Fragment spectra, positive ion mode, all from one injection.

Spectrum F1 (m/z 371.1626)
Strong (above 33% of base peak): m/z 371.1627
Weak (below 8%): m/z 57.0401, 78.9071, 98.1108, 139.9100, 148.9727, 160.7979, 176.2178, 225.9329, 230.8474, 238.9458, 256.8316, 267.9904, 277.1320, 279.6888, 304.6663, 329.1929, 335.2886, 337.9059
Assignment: Likely siloxane background ion. A better scan would help confirm this. (p = 0.93). Elutes at 1368 s.

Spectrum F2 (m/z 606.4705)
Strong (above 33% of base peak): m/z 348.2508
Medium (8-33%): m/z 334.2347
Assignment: Best ion formula, uncertain: C34H65NNaO6+. This ion alone may not settle the call. (p = 0.84). Elutes at 1406 s.
Annotated peaks: 334.2347 C18H33NNaO3+ | 348.2508 C19H35NNaO3+

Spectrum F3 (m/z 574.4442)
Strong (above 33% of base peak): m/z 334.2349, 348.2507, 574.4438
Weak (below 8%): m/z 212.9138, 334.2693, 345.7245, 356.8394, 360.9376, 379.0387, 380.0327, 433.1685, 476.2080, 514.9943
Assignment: C33H61NNaO5+; most likely C33H61NO5 as [M+Na]+. No structure assigned. A better scan would help confirm this. (p = 0.92). Elutes at 1423 s.
Annotated peaks: 334.2349 C18H33NNaO3+ | 348.2507 C19H35NNaO3+ | 574.4438 precursor
Possible structures for C33H61NO5 [M+Na]+ (probability): CC(C)CCCCCCCC=CCCC(=O)OC(CCCCCCCCCCC(C)C)CC(=O)NCC(=O)O: 0.21 | 2-[8-[(Z)-pentadec-9-enoyl]oxyhexadecanoylamino]acetic acid, CCCCCC=CCCCCCCCC(=O)OC(CCCCCCCC)CCCCCCC(=O)NCC(=O)O: 0.12 | something else: 0.67

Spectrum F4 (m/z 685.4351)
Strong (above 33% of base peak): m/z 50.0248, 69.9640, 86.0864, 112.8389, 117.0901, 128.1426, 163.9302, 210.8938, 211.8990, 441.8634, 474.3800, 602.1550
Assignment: Ion formula C42H63NaO4P+; adduct and structure open. This ion alone may not settle the call. Elutes at 1374 s.

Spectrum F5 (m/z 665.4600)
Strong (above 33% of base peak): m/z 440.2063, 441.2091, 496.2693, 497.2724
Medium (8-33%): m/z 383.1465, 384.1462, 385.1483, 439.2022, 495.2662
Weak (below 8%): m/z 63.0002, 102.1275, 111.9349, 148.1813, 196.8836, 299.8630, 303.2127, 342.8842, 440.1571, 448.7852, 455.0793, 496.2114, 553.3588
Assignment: Ion formula C42H64O4P+; adduct and structure open. What was isolated is the M+2 isotope of that ion. Elutes at 1377 s.

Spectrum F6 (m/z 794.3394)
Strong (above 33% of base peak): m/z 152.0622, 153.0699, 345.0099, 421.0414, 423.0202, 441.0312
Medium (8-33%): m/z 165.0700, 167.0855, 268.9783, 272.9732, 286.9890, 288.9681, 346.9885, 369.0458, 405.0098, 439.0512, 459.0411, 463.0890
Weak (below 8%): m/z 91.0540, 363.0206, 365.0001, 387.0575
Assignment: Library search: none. No formula scored well. Small ions: 167.0855 C13H11+, 165.0700 C13H9+, 153.0699 C12H9+, 91.0540 C7H7+. Elutes at 1420 s.

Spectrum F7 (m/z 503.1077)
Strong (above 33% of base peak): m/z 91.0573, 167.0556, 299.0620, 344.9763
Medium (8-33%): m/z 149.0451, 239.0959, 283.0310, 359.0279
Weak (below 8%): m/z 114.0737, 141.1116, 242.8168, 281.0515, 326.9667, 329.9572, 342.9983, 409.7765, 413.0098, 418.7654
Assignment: Likely siloxane background ion. (p = 0.95). Elutes at 1449 s.

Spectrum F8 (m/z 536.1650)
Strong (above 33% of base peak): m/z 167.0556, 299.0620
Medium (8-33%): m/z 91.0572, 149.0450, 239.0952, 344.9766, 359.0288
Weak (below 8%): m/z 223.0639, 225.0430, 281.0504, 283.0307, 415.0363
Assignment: Likely siloxane background ion. (p = 0.95). Elutes at 1446 s.

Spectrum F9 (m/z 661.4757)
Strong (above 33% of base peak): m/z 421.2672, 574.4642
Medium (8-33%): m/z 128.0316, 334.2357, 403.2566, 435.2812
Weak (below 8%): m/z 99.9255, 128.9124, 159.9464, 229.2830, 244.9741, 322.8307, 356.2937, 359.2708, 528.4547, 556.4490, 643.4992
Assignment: [M+Na]+ of C36H66N2O7; a weak lead is CC(C)CCCCCCCC=CCCC(=O)OC(CCCCCCCCCCC(C)C)CC(=O)NCC(=O)NC(CO)C(=O)O or something close to it. (p = 0.53). Elutes at 1369 s.
Annotated peaks: 128.0316 C3H7NNaO3+ | 334.2357 C18H33NNaO3+ | 403.2566 C21H36N2NaO4+ | 421.2672 C21H38N2NaO5+ | 435.2812 C22H40N2NaO5+
Possible structures for C36H66N2O7 [M+Na]+ (probability): CC(C)CCCCCCCC=CCCC(=O)OC(CCCCCCCCCCC(C)C)CC(=O)NCC(=O)NC(CO)C(=O)O: 0.53 | CCCCCC=CCCCCCCCC(=O)OC(CCCCCCCC)CCCCCCC(=O)NCC(=O)NC(CO)C(=O)O: 0.09 | something else: 0.38

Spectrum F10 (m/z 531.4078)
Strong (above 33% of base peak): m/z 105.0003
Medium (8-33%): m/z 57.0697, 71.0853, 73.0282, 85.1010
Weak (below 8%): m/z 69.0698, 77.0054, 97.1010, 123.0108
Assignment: Likely CCCCCCCCCCCCOC(=O)CCSCCC(=O)OCCCCCCC(O)CCCCC or a close isomer (C30H58O5S, [M+H]+). Class: Carboxylic acids and derivatives. (p = 0.87). Elutes at 1393 s.
Annotated peaks: 57.0697 C4H9+ | 71.0853 C5H11+ | 73.0282 C3H5O2+ | 77.0054 C2H5OS+ | 85.1010 C6H13+ | 105.0003 C3H5O2S+ | 123.0108 C3H7O3S+
Possible structures for C30H58O5S [M+H]+ (probability): Didodecyl 3,3'-sulphinylbispropionate, CCCCCCCCCCCCOC(=O)CC[S+]([O-])CCC(=O)OCCCCCCCCCCCC: 0.30 | CCCCCCCCCCCCOC(=O)CCSCCC(=O)OCCCCCCC(O)CCCCC: 0.05 | CCCCCCCCCCCCOC(=O)CCSCC(O)C(=O)OCCCCCCCCCCCC: 0.04 | CC(C)CCCCCCCCCOC(=O)CC[S+]([O-])CCC(=O)OCCCCCCCCCC(C)C (in silico): 0.03 | CCCCCCCCCCCCOC(=O)CCSCCC(=O)OCCCCCCCCCCCCO (in silico): 0.03 | something else: 0.55

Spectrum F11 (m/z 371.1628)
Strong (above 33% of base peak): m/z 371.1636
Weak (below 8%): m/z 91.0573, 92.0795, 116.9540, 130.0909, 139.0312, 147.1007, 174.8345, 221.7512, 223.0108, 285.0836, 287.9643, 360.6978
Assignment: Likely siloxane background ion. A better scan would help confirm this. (p = 0.93). Elutes at 1425 s.

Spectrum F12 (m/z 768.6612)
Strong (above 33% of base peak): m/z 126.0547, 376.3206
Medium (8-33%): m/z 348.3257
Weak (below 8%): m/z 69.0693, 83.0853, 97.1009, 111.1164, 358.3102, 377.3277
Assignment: Best ion formula, uncertain: C48H86N3O4+. (p = 0.57). Elutes at 1396 s.
Annotated peaks: 83.0853 C6H11+ | 97.1009 C7H13+ | 111.1164 C8H15+ | 126.0547 C6H8NO2+ | 348.3257 C23H42NO+ | 358.3102 C24H40NO+ | 376.3206 C24H42NO2+

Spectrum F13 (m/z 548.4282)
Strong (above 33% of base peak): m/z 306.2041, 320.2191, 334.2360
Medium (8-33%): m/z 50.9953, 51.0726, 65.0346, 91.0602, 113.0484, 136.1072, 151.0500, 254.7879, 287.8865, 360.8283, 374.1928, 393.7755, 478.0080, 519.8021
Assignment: Ion formula C31H59NNaO5+; adduct and structure open. This ion alone may not settle the call. Elutes at 1390 s.

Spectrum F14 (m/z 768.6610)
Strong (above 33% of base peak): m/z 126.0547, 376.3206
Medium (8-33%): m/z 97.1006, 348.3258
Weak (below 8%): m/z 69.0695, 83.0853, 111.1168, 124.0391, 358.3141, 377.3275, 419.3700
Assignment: Best ion formula, uncertain: C48H86N3O4+. (p = 0.57). Elutes at 1426 s.
Annotated peaks: 69.0695 C5H9+ | 83.0853 C6H11+ | 97.1006 C7H13+ | 124.0391 C6H6NO2+ | 126.0547 C6H8NO2+ | 348.3258 C23H42NO+ | 376.3206 C24H42NO2+

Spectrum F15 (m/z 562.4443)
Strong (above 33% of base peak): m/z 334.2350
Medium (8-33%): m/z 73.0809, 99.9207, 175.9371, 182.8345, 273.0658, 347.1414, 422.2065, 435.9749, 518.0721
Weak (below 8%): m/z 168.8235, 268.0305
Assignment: C32H61NNaO5+; most likely C32H61NO5 as [M+Na]+. No structure assigned. A better scan would help confirm this. (p = 0.92). Elutes at 1424 s.
Annotated peaks: 334.2350 C18H33NNaO3+
Possible structures for C32H61NO5 [M+Na]+ (probability): 2-(8-tetradecanoyloxyhexadecanoylamino)acetic acid, CCCCCCCCCCCCCC(=O)OC(CCCCCCCC)CCCCCCC(=O)NCC(=O)O: 0.13 | CC(C)CCCCCCCCCCC(=O)OC(CCCCCCCCCCC(C)C)CC(=O)NCC(=O)O: 0.06 | CCCCCCCCCCCCCC(=O)OC(CCCCCCCCCCCCC)CC(=O)NCC(=O)O (in silico): 0.05 | something else: 0.76

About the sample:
Source given for the study: environmental samples
Acquired on: Q Exactive
Preparation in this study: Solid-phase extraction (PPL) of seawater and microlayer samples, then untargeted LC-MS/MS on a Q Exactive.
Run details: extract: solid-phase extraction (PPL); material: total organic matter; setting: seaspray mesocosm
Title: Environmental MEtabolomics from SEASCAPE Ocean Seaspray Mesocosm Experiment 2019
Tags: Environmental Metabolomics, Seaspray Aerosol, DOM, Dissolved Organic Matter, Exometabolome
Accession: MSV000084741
